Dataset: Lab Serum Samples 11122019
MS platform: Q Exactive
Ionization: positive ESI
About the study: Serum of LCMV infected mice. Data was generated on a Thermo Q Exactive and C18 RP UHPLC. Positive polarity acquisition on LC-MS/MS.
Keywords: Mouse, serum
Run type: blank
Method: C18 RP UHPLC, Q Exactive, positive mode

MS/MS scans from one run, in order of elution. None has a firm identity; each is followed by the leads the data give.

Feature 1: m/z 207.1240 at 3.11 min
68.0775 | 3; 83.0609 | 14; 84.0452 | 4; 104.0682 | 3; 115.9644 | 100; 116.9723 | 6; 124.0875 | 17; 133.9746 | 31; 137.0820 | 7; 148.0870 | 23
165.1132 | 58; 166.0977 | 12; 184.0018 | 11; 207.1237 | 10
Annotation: The ion is C10H15N4O+. This scan alone may not settle the call. Some main peaks are unassigned, so the spectrum may be mixed.

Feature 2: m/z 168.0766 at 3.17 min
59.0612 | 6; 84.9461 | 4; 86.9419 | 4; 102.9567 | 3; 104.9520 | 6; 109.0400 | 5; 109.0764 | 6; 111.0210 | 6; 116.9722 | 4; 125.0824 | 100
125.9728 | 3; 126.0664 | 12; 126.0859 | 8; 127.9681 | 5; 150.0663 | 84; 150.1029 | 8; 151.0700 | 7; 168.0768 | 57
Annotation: Likely formula C7H9N3O2 ([M+H]+, ion C7H10N3O2+).

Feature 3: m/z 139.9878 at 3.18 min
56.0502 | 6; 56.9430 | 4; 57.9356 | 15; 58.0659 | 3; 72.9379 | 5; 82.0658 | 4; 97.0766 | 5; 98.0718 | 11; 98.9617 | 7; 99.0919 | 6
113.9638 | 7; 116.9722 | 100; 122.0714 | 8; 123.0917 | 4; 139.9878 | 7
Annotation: Likely nickel adduct ion: NiC4H6N2+. Estimated probability 0.60.
